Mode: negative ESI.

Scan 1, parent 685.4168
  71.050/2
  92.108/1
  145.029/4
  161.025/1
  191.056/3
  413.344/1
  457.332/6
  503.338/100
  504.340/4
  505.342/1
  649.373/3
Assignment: Ranked ion formulas (unconfirmed): C37H57N4O8- (score 0.15, explains 91%). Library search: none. Collision energy 27.5.

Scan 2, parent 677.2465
  59.014/74 C2H3O2-
  71.014/14 C3H3O2-
  85.029/7 C4H5O2-
  89.024/14 C3H5O3-
  93.034/8 C6H5O-
  96.960/29
  101.024/12 C4H5O3-
  109.029/5 C6H5O2-
  113.024/7 C5H5O3-
  119.035/5 C4H7O4-
  125.024/4
  163.113/6 C11H15O-
  191.056/27 C7H11O6-
  192.059/7
  193.061/4
  207.103/11 C12H15O3-
  289.072/9 C15H13O6-
  387.166/100 C18H27O9-
Assignment: Ion formula probably C33H41O15-. Estimated probability 0.58. Collision energy 27.5.

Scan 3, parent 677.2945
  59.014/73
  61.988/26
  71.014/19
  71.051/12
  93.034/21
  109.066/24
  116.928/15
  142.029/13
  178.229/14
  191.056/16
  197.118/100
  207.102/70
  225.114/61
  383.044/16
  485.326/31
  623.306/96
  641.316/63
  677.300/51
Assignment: Small ions: 109.066 C7H9O-, 93.034 C6H5O-, 71.051 C4H7O-, 71.014 C3H3O2-, 59.014 C2H3O2-. Often a marker: 93.034 (phenolate); isomers are possible. No confident formula. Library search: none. Collision energy 27.5.

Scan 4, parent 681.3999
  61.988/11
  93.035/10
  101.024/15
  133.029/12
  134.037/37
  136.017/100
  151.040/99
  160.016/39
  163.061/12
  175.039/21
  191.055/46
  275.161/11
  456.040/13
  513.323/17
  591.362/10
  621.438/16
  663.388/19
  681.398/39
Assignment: Small ions: 101.024 C4H5O3-, 93.035 C6H5O-. Ranked ion formulas (unconfirmed): C32H61N2O11S- (score 0.18, explains 88%). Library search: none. Collision energy 27.5.

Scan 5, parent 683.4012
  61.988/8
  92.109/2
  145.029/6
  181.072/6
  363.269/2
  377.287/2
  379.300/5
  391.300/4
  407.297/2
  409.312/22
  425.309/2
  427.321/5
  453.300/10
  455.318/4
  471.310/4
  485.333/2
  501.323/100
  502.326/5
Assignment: Ranked ion formulas (unconfirmed): C37H55N4O8- (score 0.11, explains 94%). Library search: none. Collision energy 27.5.

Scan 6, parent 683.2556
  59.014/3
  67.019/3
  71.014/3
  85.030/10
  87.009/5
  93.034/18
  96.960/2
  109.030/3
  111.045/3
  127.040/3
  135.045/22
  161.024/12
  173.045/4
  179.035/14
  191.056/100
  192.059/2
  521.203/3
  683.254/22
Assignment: Ranked ion formulas (unconfirmed): C32H43O16- (score 0.70, explains 92%). The first would be C32H44O16 as [M-H]-. Assuming C32H43O16-: fragment formulas: 191.056 C7H11O6-, 179.035 C9H7O4-, 173.045 C7H9O5-, 161.024 C9H5O3-, 135.045 C8H7O2-, 93.034 C6H5O-, 87.009 C3H3O3-, 85.030 C4H5O2-. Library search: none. Collision energy 27.5.

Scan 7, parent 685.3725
  71.050/1
  92.102/1
  135.045/1
  191.056/5 C7H11O6-
  197.022/5 C6H10ClO5-
  467.318/1
  469.332/11 C30H45O4-
  487.343/100 C30H47O5-
  488.346/5
  685.373/32 C36H58ClO10- (precursor)
Assignment: [M+Cl]- of C36H58O10; probably CC1(C)CCC2(C(=O)OC3OC(CO)C(O)C(O)C3O)CCC3(C)C(=CCC4C5(C)CC(O)C(O)C(C)(C)C5CCC43C)C2C1O or a near isomer. Likely class: Prenol lipids. Estimated probability 0.74. Collision energy 27.5.
Candidates for C36H58O10 [M+Cl]-, with the chance of each: Rosamultin, CC1CCC2(C(=O)OC3OC(CO)C(O)C(O)C3O)CCC3(C)C(=CCC4C5(C)CC(O)C(O)C(C)(C)C5CCC43C)C2C1(C)O, p=0.28 | Pedunculoside, CC1CCC2(C(=O)OC3OC(CO)C(O)C(O)C3O)CCC3(C)C(=CCC4C5(C)CCC(O)C(C)(CO)C5CCC43C)C2C1(C)O, p=0.14 | CC1(C)CCC2(C(=O)OC3OC(CO)C(O)C(O)C3O)CCC3(C)C(=CCC4C5(C)CC(O)C(O)C(C)(C)C5CCC43C)C2C1O, p=0.04 | CC1(C)CCC2(C(=O)OC3OC(CO)C(O)C(O)C3O)CCC3(C)C(=CCC4C5(C)CCC(O)C(C)(CO)C5CCC43C)C2C1O, p=0.03 | something else, p=0.51

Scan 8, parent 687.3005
  59.014/8 C2H3O2-
  85.030/6 C4H5O2-
  135.045/8 C8H7O2-
  150.032/8
  159.045/15 C10H7O2-
  160.053/44 C10H8O2-•
  161.060/10 C10H9O2-
  163.040/8 C9H7O3-
  164.047/7
  175.076/37 C11H11O2-
  177.056/8 C10H9O3-
  178.063/9
  183.103/13 C10H15O3-
  191.056/33 C7H11O6-
  197.118/6 C11H17O3-
  209.119/13 C12H17O3-
  225.113/6 C12H17O4-
  329.139/100 C19H21O5-
Assignment: Ion formula probably C36H47O13-. Estimated probability 0.59. Collision energy 27.5.

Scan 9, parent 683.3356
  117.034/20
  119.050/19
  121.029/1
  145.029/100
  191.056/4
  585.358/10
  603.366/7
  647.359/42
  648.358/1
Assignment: Neutral losses: HCl to 647.359, H3PO4 to 585.358. No confident formula. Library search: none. Collision energy 27.5.

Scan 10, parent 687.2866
  59.014/1
  85.029/8 C4H5O2-
  87.009/1
  93.034/3
  109.029/1
  111.045/1
  127.040/2
  133.029/2
  135.045/2
  161.024/4 C9H5O3-
  173.045/2
  191.056/100 C7H11O6-
  353.088/9 C16H17O9-
  687.287/7 C32H47O16- (precursor)
Assignment: Ion formula probably C32H47O16-. Estimated probability 0.81. Collision energy 27.5.

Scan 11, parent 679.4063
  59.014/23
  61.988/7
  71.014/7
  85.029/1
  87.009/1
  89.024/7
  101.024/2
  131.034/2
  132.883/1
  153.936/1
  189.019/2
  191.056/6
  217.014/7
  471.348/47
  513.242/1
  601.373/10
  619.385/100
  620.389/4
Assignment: Neutral losses: C2H4O2 to 619.385. Ranked ion formulas (unconfirmed): C37H59O11- (score 0.57, explains 82%). Assuming C37H59O11-: main product ions: 619.385 C35H55O9-, 601.373 C35H53O8-, 471.348 C30H47O4-, 191.056 C7H11O6-, 89.024 C3H5O3-, 71.014 C3H3O2-, 59.014 C2H3O2-. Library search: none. Collision energy 27.5.

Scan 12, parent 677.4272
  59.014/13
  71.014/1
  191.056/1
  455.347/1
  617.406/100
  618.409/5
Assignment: Neutral losses: C2H4O2 to 617.406. Small ions: 59.014 C2H3O2-. No confident formula. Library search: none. Collision energy 27.5.

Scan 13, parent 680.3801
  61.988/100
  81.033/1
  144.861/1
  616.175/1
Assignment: Ion formula probably C40H50N5O5-. Estimated probability 0.78. Collision energy 27.5.

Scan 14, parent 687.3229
  59.014/10 C2H3O2-
  71.014/18 C3H3O2-
  83.050/10 C5H7O-
  85.029/5 C4H5O2-
  101.024/5 C4H5O3-
  111.045/11 C6H7O2-
  161.097/8 C11H13O-
  163.113/7 C11H15O-
  171.102/24 C9H15O3-
  179.107/9 C11H15O2-
  191.056/7 C7H11O6-
  205.087/10 C12H13O3-
  207.102/7 C12H15O3-
  209.118/100 C12H17O3-
  223.098/29 C12H15O4-
  227.129/12 C12H19O4-
  253.093/7 C9H17O8-
  687.320/5 C33H51O15- (precursor)
Assignment: Ion C33H51O15-, likely [M-H]- of C33H52O15; structure open. Estimated probability 0.75. Collision energy 27.5.

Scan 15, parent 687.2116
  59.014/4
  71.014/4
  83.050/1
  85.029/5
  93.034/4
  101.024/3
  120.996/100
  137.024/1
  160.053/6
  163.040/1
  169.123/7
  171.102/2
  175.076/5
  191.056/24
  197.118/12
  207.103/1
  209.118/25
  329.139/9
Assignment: Small ions: 169.123 C10H17O2-. Ranked ion formulas (unconfirmed): C24H40N4O17P- (score 0.19, explains 100%). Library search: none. Collision energy 27.5.

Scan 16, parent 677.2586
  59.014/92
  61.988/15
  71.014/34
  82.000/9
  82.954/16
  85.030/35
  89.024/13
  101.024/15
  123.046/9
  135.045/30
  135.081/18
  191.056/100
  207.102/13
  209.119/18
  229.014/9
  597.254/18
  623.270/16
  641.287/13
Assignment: Small ions: 135.081 C9H11O-, 123.046 C7H7O2-, 101.024 C4H5O3-, 89.024 C3H5O3-, 85.030 C4H5O2-, 71.014 C3H3O2-, 59.014 C2H3O2-. No confident formula. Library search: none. Collision energy 27.5.

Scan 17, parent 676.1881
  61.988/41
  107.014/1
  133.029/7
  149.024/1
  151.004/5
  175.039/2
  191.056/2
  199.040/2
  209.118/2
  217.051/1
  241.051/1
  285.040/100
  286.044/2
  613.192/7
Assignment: Ranked ion formulas (unconfirmed): C31H34NO16- (score 0.74, explains 96%). Assuming C31H34NO16-: fragments: 285.040 C15H9O6-, 133.029 C8H5O2-. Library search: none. Collision energy 27.5.

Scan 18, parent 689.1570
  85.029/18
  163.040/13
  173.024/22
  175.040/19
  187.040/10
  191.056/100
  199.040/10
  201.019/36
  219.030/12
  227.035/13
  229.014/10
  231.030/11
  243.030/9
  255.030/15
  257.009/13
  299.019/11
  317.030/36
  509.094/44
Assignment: Neutral losses: C6H12O6 to 509.094. Ranked ion formulas (unconfirmed): C28H33O20- (score 0.75, explains 100%). The first would be C28H34O20 as [M-H]-. Assuming C28H33O20-: assigned ions: 509.094 C22H21O14-, 317.030 C15H9O8-, 243.030 C13H7O5-, 231.030 C12H7O5-, 227.035 C13H7O4-, 219.030 C11H7O5-, 199.040 C12H7O3-, 191.056 C7H11O6-, 187.040 C11H7O3-, 175.040 C10H7O3-, 163.040 C9H7O3-, 85.029 C4H5O2-. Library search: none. Collision energy 27.5.

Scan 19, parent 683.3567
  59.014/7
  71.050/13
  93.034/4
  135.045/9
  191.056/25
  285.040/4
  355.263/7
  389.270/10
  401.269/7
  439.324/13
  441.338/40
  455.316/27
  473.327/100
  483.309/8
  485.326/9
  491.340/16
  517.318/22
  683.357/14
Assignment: Small ions: 71.050 C4H7O-, 59.014 C2H3O2-. No confident formula. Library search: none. Collision energy 27.5.

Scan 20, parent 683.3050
  59.014/8 C2H3O2-
  71.014/1
  101.024/1
  117.034/22 C8H5O-
  119.050/7 C8H7O-
  145.029/100 C9H5O2-
  163.040/8 C9H7O3-
  181.070/1
  191.055/1
  249.186/4 C16H25O2-
  397.136/8 C15H25O12-
  415.146/2
  461.327/19
  483.312/4
  501.322/18
  647.359/49
  648.362/1
  683.299/4 C37H47O12- (precursor)
Assignment: Ion C37H47O12-, likely [M-H]- of C37H48O12; structure open. Estimated probability 0.79. Collision energy 27.5.

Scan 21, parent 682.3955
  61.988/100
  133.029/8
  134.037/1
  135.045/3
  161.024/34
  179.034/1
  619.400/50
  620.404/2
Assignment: Ranked ion formulas (unconfirmed): C39H56NO9- (score 0.77, explains 96%). Assuming C39H56NO9-: peaks explained: 161.024 C9H5O3-, 133.029 C8H5O2-. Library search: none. Collision energy 27.5.

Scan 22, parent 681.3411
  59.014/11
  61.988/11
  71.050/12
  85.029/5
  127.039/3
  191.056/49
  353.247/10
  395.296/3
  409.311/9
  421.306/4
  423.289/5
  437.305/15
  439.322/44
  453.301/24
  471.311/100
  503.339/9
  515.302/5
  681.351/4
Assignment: Small ions: 85.029 C4H5O2-, 71.050 C4H7O-, 59.014 C2H3O2-. No confident formula. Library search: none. Collision energy 27.5.

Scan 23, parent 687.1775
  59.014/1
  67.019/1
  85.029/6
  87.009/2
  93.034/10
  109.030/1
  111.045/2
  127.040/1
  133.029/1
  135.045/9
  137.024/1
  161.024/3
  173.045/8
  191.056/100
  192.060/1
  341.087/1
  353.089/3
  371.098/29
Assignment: Ranked ion formulas (unconfirmed): C29H35O19- (score 0.86, explains 97%). The first would be C29H36O19 as [M-H]-. Assuming C29H35O19-: peaks explained: 371.098 C16H19O10-, 191.056 C7H11O6-, 173.045 C7H9O5-, 135.045 C8H7O2-, 93.034 C6H5O-, 85.029 C4H5O2-. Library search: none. Collision energy 27.5.

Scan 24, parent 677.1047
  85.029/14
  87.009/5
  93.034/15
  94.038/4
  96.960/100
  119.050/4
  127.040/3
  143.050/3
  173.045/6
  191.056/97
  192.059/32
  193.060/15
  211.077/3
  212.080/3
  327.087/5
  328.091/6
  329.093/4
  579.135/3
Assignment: Small ions: 93.034 C6H5O-, 85.029 C4H5O2-. Often a marker: 93.034 (phenolate); isomers are possible. No confident formula. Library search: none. Collision energy 27.5.

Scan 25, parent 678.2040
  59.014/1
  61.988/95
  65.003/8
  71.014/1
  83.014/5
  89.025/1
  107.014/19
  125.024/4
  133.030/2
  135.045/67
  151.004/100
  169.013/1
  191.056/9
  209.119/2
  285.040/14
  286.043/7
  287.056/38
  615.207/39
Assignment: Ranked ion formulas (unconfirmed): C31H36NO16- (score 0.66, explains 98%). Assuming C31H36NO16-: main product ions: 287.056 C15H11O6-, 285.040 C15H9O6-, 191.056 C7H11O6-, 135.045 C8H7O2-, 83.014 C4H3O2-, 65.003 C4HO-. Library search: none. Collision energy 27.5.

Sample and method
Source given for the study: Nerium oleander
Instrument: Q Exactive
Title: Reference metabolome of Nerium oleander, several tissues, redundant spectra removed
